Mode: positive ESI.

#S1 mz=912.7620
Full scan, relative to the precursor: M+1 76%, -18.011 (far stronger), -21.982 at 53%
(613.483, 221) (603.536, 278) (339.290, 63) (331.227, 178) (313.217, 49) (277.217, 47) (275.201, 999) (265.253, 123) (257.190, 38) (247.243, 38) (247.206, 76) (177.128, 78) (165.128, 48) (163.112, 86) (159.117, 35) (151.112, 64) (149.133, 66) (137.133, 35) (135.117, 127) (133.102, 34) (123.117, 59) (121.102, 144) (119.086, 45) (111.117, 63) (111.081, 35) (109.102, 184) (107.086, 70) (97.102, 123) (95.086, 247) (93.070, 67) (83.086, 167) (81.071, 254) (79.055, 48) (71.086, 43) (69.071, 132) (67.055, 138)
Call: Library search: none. Formula: undetermined. Small ions: 149.133 C11H17+, 111.117 C8H15+, 109.102 C8H13+, 107.086 C8H11+, 97.102 C7H13+, 95.086 C7H11+, 93.070 C7H9+, 83.086 C6H11+, 81.071 C6H9+, 69.071 C5H9+, 67.055 C5H7+. Elutes at 19.1 min. CE 27.5.

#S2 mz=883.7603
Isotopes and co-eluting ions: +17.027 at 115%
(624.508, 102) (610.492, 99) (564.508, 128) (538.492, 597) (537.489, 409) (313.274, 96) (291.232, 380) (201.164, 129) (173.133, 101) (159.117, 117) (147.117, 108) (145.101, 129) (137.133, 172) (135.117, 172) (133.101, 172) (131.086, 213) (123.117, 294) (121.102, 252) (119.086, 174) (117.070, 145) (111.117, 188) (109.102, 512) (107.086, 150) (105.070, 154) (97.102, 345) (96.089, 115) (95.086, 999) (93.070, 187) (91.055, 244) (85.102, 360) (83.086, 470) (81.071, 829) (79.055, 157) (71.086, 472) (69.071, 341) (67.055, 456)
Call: Tentative composition C56H100NO6+. Elutes at 19.1 min. CE 27.5.

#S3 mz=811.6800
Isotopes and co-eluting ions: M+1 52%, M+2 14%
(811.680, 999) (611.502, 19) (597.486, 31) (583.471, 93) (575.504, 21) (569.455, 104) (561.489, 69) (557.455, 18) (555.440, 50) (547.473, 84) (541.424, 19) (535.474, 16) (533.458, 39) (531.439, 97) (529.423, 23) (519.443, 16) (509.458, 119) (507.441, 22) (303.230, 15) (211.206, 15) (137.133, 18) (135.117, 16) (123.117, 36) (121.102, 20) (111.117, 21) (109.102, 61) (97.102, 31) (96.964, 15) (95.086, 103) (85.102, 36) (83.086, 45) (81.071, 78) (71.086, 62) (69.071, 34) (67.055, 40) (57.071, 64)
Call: Tentative composition C50H92NaO6+. Elutes at 19.2 min. CE 27.5.
Annotated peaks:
811.680 = C50H92NaO6+ precursor
611.502 = C38H68NaO4+
597.486 = C37H66NaO4+
583.471 = C36H64NaO4+
575.504 = C35H68NaO4+
569.455 = C35H62NaO4+
555.440 = C34H60NaO4+
541.424 = C33H58NaO4+
531.439 = C32H60NaO4+
529.423 = C32H58NaO4+
507.441 = C30H60NaO4+
303.230 = C18H32NaO2+
211.206 = C14H27O+
137.133 = C10H17+
111.117 = C8H15+
109.102 = C8H13+
97.102 = C7H13+
95.086 = C7H11+
85.102 = C6H13+
83.086 = C6H11+
81.071 = C6H9+
71.086 = C5H11+
69.071 = C5H9+
67.055 = C5H7+
57.071 = C4H9+

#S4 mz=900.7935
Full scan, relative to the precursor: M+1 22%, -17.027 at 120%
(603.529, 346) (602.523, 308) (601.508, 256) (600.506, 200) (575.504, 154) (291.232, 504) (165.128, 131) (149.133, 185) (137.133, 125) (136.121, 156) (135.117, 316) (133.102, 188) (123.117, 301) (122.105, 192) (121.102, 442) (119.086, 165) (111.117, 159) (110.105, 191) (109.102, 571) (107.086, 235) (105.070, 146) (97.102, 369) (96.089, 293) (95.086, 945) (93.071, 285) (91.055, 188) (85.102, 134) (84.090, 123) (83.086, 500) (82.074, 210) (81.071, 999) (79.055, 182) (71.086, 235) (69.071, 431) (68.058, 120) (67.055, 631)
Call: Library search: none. Formula: undetermined. Small ions: 149.133 C11H17+, 137.133 C10H17+, 133.102 C10H13+, 119.086 C9H11+, 111.117 C8H15+, 109.102 C8H13+, 107.086 C8H11+, 105.070 C8H9+, 97.102 C7H13+, 95.086 C7H11+, 93.071 C7H9+, 91.055 C7H7+, 85.102 C6H13+, 83.086 C6H11+, 81.071 C6H9+, 79.055 C6H7+, 71.086 C5H11+, 69.071 C5H9+, 67.055 C5H7+. Often a marker: 91.055 (benzyl or tropylium); isomers are possible. Elutes at 19.2 min. CE 27.5.

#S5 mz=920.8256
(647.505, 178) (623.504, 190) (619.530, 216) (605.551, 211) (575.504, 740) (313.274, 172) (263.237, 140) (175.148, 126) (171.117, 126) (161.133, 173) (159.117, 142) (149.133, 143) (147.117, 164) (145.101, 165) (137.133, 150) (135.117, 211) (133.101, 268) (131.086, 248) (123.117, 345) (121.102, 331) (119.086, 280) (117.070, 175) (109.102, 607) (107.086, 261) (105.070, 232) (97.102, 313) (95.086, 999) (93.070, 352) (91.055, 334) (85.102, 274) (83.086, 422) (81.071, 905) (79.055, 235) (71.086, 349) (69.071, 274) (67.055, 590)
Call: Tentative composition C57H110NO7+. The spectrum may be mixed. Elutes at 19.2 min. CE 27.5.
Annotated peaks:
619.530 = C39H71O5+
605.551 = C39H73O4+
575.504 = C37H67O4+
175.148 = C13H19+
171.117 = C13H15+
161.133 = C12H17+
159.117 = C12H15+
149.133 = C11H17+
147.117 = C11H15+
145.101 = C11H13+
137.133 = C10H17+
133.101 = C10H13+
131.086 = C10H11+
119.086 = C9H11+
117.070 = C9H9+
109.102 = C8H13+
107.086 = C8H11+
105.070 = C8H9+
97.102 = C7H13+
95.086 = C7H11+
93.070 = C7H9+
91.055 = C7H7+
85.102 = C6H13+
83.086 = C6H11+
81.071 = C6H9+
79.055 = C6H7+
71.086 = C5H11+
69.071 = C5H9+
67.055 = C5H7+

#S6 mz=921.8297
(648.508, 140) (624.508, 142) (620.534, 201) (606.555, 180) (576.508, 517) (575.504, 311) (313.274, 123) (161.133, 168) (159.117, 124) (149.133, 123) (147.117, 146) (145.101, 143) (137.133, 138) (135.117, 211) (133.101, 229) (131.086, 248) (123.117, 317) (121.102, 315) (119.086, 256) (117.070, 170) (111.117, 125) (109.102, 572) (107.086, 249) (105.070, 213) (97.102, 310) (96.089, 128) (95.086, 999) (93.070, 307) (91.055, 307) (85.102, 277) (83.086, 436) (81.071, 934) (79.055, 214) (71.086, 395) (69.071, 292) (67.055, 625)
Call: Tentative composition C61H109O5+. The spectrum may be mixed. Elutes at 19.2 min. CE 27.5.
Annotated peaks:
575.504 = C37H67O4+
161.133 = C12H17+
159.117 = C12H15+
149.133 = C11H17+
147.117 = C11H15+
145.101 = C11H13+
137.133 = C10H17+
133.101 = C10H13+
131.086 = C10H11+
119.086 = C9H11+
117.070 = C9H9+
111.117 = C8H15+
109.102 = C8H13+
107.086 = C8H11+
105.070 = C8H9+
97.102 = C7H13+
95.086 = C7H11+
93.070 = C7H9+
91.055 = C7H7+
85.102 = C6H13+
83.086 = C6H11+
81.071 = C6H9+
79.055 = C6H7+
71.086 = C5H11+
69.071 = C5H9+
67.055 = C5H7+

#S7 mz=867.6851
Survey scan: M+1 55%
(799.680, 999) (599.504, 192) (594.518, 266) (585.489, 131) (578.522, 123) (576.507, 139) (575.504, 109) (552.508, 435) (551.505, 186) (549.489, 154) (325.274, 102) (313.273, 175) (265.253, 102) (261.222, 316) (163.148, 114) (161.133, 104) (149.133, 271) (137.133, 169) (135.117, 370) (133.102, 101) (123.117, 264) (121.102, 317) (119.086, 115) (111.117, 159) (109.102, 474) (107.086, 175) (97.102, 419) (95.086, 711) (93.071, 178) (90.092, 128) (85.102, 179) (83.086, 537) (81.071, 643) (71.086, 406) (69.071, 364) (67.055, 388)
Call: The ion is C53H96KO6+. Another ion of the same compound would help confirm this. (p = 0.91). Elutes at 19.2 min. CE 27.5.
Annotated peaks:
599.504 = C39H67O4+
594.518 = C39H71KO+•
585.489 = C38H65O4+
578.522 = C39H71K+•
576.507 = C39H69K+•
575.504 = C37H67O4+
551.505 = C35H67O4+
549.489 = C35H65O4+
325.274 = C20H37O3+
265.253 = C18H33O+
261.222 = C18H29O+
163.148 = C12H19+
161.133 = C12H17+
149.133 = C11H17+
137.133 = C10H17+
133.102 = C10H13+
119.086 = C9H11+
111.117 = C8H15+
109.102 = C8H13+
107.086 = C8H11+
97.102 = C7H13+
95.086 = C7H11+
93.071 = C7H9+
85.102 = C6H13+
83.086 = C6H11+
81.071 = C6H9+
71.086 = C5H11+
69.071 = C5H9+
67.055 = C5H7+

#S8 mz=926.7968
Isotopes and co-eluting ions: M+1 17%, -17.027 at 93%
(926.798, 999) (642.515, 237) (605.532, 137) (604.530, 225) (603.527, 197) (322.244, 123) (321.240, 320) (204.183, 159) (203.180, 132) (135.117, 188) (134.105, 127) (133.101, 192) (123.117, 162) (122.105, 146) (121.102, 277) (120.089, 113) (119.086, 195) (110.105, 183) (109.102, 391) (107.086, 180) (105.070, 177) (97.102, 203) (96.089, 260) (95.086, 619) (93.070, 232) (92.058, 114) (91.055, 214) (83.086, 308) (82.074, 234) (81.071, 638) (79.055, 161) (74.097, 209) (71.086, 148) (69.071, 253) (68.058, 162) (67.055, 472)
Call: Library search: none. Formula: undetermined. Small ions: 133.101 C10H13+, 119.086 C9H11+, 109.102 C8H13+, 107.086 C8H11+, 105.070 C8H9+, 97.102 C7H13+, 95.086 C7H11+, 93.070 C7H9+, 91.055 C7H7+, 83.086 C6H11+, 81.071 C6H9+, 79.055 C6H7+, 74.097 C4H12N+, 71.086 C5H11+, 69.071 C5H9+, 67.055 C5H7+. Often a marker: 91.055 (benzyl or tropylium); isomers are possible. Elutes at 19.3 min. CE 27.5.

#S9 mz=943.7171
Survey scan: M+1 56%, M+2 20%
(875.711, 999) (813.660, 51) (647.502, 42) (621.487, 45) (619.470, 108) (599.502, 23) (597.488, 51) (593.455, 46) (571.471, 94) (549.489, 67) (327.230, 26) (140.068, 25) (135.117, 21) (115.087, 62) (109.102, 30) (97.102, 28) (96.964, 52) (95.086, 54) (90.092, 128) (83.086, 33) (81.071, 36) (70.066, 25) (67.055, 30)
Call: The ion is C59H100KO6+. Another ion of the same compound would help confirm this. Elutes at 19.3 min. CE 27.5.

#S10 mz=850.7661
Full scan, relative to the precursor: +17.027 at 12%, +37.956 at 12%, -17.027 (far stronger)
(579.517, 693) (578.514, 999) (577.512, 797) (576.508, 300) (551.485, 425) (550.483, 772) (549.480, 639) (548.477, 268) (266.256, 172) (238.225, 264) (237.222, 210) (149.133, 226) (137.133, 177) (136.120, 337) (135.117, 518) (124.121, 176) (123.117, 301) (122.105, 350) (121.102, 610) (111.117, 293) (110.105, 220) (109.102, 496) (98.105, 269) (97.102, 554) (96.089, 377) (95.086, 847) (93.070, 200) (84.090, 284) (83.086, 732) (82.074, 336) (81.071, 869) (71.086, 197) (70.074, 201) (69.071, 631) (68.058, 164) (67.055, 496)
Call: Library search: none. Formula: undetermined. Small ions: 149.133 C11H17+, 137.133 C10H17+, 111.117 C8H15+, 109.102 C8H13+, 97.102 C7H13+, 95.086 C7H11+, 93.070 C7H9+, 83.086 C6H11+, 81.071 C6H9+, 71.086 C5H11+, 69.071 C5H9+, 67.055 C5H7+. Elutes at 19.3 min. CE 27.5.

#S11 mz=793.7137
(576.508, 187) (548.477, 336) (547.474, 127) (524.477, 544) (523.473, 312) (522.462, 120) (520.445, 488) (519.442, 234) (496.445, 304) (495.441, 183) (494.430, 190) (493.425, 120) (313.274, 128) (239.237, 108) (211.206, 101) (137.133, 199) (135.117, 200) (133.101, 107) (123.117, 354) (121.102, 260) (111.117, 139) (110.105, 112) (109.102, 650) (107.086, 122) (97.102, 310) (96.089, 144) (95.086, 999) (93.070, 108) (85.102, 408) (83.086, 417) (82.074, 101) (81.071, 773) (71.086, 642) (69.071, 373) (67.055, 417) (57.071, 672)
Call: Tentative composition C49H94NO6+. Elutes at 19.3 min. CE 27.5.

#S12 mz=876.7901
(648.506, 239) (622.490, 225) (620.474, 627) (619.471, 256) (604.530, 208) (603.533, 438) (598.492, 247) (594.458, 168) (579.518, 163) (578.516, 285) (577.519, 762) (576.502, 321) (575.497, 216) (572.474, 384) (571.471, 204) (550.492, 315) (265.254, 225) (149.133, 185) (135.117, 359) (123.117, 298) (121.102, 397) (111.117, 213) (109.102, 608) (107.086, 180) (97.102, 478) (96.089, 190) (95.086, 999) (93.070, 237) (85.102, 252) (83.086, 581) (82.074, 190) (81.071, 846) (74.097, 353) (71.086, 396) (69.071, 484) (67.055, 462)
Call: Tentative composition C55H104NO6+. What was isolated is the M+2 isotope of that ion. (p = 0.77) The spectrum may be mixed. Elutes at 19.3 min. CE 27.5.

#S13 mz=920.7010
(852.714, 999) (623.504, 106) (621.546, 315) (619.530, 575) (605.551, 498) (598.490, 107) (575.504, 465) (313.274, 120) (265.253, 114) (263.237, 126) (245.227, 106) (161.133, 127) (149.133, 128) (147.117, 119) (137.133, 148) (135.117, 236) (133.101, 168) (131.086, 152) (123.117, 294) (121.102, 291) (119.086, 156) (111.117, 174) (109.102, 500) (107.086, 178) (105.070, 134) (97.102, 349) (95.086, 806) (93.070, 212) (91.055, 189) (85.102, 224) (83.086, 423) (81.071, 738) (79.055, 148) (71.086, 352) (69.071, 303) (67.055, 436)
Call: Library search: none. Formula: undetermined. Small ions: 149.133 C11H17+, 147.117 C11H15+, 137.133 C10H17+, 133.101 C10H13+, 131.086 C10H11+, 119.086 C9H11+, 111.117 C8H15+, 109.102 C8H13+, 107.086 C8H11+, 105.070 C8H9+, 97.102 C7H13+, 95.086 C7H11+, 93.070 C7H9+, 91.055 C7H7+, 85.102 C6H13+, 83.086 C6H11+, 81.071 C6H9+, 79.055 C6H7+, 71.086 C5H11+, 69.071 C5H9+, 67.055 C5H7+. Often a marker: 91.055 (benzyl or tropylium); isomers are possible. The spectrum may be mixed. Elutes at 19.3 min. CE 27.5.

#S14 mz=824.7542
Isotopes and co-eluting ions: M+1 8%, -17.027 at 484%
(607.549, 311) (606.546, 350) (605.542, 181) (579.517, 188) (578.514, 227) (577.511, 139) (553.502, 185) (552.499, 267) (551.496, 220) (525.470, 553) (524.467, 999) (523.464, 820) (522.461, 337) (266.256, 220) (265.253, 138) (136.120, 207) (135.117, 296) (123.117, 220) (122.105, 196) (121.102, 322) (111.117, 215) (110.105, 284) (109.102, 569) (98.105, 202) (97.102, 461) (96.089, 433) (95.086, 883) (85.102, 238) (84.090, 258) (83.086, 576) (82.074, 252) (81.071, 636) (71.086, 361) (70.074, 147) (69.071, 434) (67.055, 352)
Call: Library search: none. Formula: undetermined. Small ions: 111.117 C8H15+, 109.102 C8H13+, 97.102 C7H13+, 95.086 C7H11+, 85.102 C6H13+, 83.086 C6H11+, 81.071 C6H9+, 71.086 C5H11+, 69.071 C5H9+, 67.055 C5H7+. Elutes at 19.3 min. CE 27.5.

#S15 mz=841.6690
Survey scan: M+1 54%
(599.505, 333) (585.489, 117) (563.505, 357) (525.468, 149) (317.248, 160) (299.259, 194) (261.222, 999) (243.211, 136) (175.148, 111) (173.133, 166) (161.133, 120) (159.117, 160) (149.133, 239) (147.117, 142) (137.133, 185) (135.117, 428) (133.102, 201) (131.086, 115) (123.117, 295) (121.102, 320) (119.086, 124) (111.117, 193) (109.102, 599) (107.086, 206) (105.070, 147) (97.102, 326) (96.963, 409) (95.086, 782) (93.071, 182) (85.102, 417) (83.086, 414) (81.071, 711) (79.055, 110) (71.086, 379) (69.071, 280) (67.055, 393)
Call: Tentative composition C51H94KO6+. Elutes at 19.3 min. CE 27.5.
Annotated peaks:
599.505 = C39H67O4+
585.489 = C38H65O4+
563.505 = C36H67O4+
525.468 = C36H61O2+
299.259 = C18H35O3+
261.222 = C18H29O+
243.211 = C18H27+
175.148 = C13H19+
173.133 = C13H17+
161.133 = C12H17+
159.117 = C12H15+
149.133 = C11H17+
147.117 = C11H15+
137.133 = C10H17+
133.102 = C10H13+
131.086 = C10H11+
119.086 = C9H11+
111.117 = C8H15+
109.102 = C8H13+
107.086 = C8H11+
105.070 = C8H9+
97.102 = C7H13+
95.086 = C7H11+
93.071 = C7H9+
85.102 = C6H13+
83.086 = C6H11+
81.071 = C6H9+
79.055 = C6H7+
71.086 = C5H11+
69.071 = C5H9+
67.055 = C5H7+

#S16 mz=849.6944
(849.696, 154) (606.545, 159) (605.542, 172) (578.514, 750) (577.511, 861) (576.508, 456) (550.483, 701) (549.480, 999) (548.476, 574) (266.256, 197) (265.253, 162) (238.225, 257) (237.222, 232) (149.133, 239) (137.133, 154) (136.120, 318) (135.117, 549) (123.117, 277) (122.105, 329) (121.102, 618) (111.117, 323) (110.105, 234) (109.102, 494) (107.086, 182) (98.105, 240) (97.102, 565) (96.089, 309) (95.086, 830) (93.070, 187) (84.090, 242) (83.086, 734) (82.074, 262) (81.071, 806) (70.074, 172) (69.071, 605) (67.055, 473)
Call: Tentative composition C53H94NaO6+. This scan alone may not settle the call. The spectrum may be mixed. Elutes at 19.3 min. CE 27.5.

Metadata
Sample origin: Homo sapiens
Acquired on: Thermo Q Exactive Orbitrap
Clinical group: healthy
Extract: hexane phase (neutral lipids)
Material: adipose tissue
This injection: extraction phase: HEX; sample source: Abdominal WAT; chromatography: Reversed phase; Thermo Accucore C18 (150 x 2.1mm,2.6um)
Dataset: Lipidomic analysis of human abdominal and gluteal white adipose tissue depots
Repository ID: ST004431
